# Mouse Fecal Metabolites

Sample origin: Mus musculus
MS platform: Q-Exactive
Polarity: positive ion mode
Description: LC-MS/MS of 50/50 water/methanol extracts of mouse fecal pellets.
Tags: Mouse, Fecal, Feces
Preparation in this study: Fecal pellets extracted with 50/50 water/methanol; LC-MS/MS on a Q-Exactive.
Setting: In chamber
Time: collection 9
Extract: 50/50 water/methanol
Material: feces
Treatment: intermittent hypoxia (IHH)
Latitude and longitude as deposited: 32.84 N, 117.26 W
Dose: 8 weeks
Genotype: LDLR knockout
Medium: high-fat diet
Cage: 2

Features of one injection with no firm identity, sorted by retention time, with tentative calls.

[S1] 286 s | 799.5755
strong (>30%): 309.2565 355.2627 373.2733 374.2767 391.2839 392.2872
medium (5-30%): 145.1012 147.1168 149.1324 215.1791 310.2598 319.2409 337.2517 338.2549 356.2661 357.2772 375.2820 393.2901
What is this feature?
Small ions: 149.1324 C11H17+, 147.1168 C11H15+, 145.1012 C11H13+.

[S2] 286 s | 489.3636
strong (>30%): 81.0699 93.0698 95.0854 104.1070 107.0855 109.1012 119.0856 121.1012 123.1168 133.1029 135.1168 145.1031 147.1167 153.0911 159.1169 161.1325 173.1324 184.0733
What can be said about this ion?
Small ions: 173.1324 C13H17+, 161.1325 C12H17+, 159.1169 C12H15+, 147.1167 C11H15+, 135.1168 C10H15+, 123.1168 C9H15+, 121.1012 C9H13+, 119.0856 C9H11+, 109.1012 C8H13+, 107.0855 C8H11+, 104.1070 C5H14NO+, 95.0854 C7H11+, 93.0698 C7H9+, 81.0699 C6H9+. Often a marker: 104.1070 (choline); isomers are possible.

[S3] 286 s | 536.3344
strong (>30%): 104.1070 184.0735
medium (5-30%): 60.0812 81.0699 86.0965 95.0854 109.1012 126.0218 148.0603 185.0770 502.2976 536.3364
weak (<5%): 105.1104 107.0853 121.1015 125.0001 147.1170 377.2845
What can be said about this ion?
Ranked ion formulas (unconfirmed): C26H51NO8P+, score 0.83. The first would be C26H50NO8P as [M+H]+. If C26H51NO8P+: fragments: 184.0735 C5H15NO4P+, 148.0603 C5H10NO4+, 125.0001 C2H6O4P+, 109.1012 C8H13+, 107.0853 C8H11+, 104.1070 C5H14NO+, 95.0854 C7H11+, 86.0965 C5H12N+, 81.0699 C6H9+, 60.0812 C3H10N+.

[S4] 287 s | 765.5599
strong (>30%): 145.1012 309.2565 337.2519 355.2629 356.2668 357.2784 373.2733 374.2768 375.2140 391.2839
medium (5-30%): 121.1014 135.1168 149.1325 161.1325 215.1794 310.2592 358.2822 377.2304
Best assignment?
Ion formula probably C48H77O7+.
Ranked candidates for C48H76O7 [M+H]+: CC(CCC(=O)OC1CCC2(C)C(CCC3C2CC(O)C2(C)C(C(C)CCC(=O)O)CCC32)C1)C1CCC2C3CCC4CC(O)CCC4(C)C3CC(=O)C12C (29%) | CC(CCC(=O)O)C1CCC2C3C(O)CC4CC(OC(=O)CCC(C)C5CCC6C7CCC8CC(O)CCC8(C)C7CC(=O)C56C)CCC4(C)C3CCC12C (in silico) (4%) | not listed (67%)
Peak assignments: 121.1014 C9H13+ | 135.1168 C10H15+ | 145.1012 C11H13+ | 149.1325 C11H17+ | 161.1325 C12H17+ | 215.1794 C16H23+ | 309.2565 C23H33+ | 337.2519 C24H33O+ | 355.2629 C24H35O2+ | 357.2784 C24H37O2+ | 373.2733 C24H37O3+ | 375.2140 C22H31O5+ | 377.2304 C22H33O5+ | 391.2839 C24H39O4+

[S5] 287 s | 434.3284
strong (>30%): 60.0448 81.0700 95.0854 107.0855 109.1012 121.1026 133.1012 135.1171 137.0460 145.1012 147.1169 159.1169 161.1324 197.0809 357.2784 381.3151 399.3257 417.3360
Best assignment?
Ion formula probably C26H44NO4+. A better scan would help confirm this.
Peak assignments: 81.0700 C6H9+ | 95.0854 C7H11+ | 107.0855 C8H11+ | 109.1012 C8H13+ | 133.1012 C10H13+ | 135.1171 C10H15+ | 145.1012 C11H13+ | 147.1169 C11H15+ | 159.1169 C12H15+ | 161.1324 C12H17+ | 197.0809 C10H13O4+ | 357.2784 C24H37O2+ (loss of C2H7NO2)

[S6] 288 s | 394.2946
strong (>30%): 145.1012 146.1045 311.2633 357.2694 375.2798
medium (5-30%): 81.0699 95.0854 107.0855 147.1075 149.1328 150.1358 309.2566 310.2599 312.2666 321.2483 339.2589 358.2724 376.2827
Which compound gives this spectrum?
Composition C23H40NO4+; not identified further. A better scan would help confirm this.

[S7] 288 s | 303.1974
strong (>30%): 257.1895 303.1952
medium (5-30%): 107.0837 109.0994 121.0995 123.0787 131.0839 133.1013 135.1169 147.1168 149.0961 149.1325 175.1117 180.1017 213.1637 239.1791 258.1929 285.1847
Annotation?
C19H27O3+; most likely C19H26O3 as [M+H]+. No structure assigned.
Ranked candidates for C19H26O3 [M+H]+: CC1(C(=O)O)CCCC2(C)C3=CCC4CC3(CCC12)CC4=O (4%) | CC12CCCC3(OC1=O)C2CCC12CC(=O)C(CCC13C)C2 (4%) | CC12CCCC3(COC1=O)C1CCC4CC1(CCC23)CC4=O (3%) | not listed (89%)
Peak assignments: 133.1013 C10H13+ (loss of C9H14O3) | 135.1169 C10H15+ (loss of C9H12O3) | 147.1168 C11H15+ (loss of C8H12O3) | 149.0961 C10H13O+ (loss of C9H14O2) | 149.1325 C11H17+ (loss of C8H10O3) | 175.1117 C12H15O+ (loss of C7H12O2) | 213.1637 C16H21+ (loss of C3H6O3) | 239.1791 C18H23+ (loss of CH2O2 + H2O) | 257.1895 C18H25O+ (loss of CH2O2) | 285.1847 C19H25O2+ (loss of H2O) | 303.1952 C19H27O3+ precursor

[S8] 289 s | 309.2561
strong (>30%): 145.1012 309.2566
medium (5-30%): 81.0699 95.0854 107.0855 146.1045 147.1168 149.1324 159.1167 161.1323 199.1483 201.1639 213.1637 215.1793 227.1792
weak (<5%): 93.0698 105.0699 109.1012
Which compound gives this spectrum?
Ion formula probably C23H33+. May be an in-source fragment.
Peak assignments: 81.0699 C6H9+ | 93.0698 C7H9+ | 95.0854 C7H11+ | 105.0699 C8H9+ | 107.0855 C8H11+ | 109.1012 C8H13+ | 145.1012 C11H13+ (loss of C12H20) | 147.1168 C11H15+ (loss of C12H18) | 149.1324 C11H17+ (loss of C12H16) | 159.1167 C12H15+ (loss of C11H18) | 161.1323 C12H17+ (loss of C11H16) | 199.1483 C15H19+ (loss of C8H14) | 201.1639 C15H21+ (loss of C8H12) | 213.1637 C16H21+ (loss of C7H12) | 215.1793 C16H23+ (loss of C7H10) | 227.1792 C17H23+ (loss of C6H10) | 309.2566 C23H33+ precursor
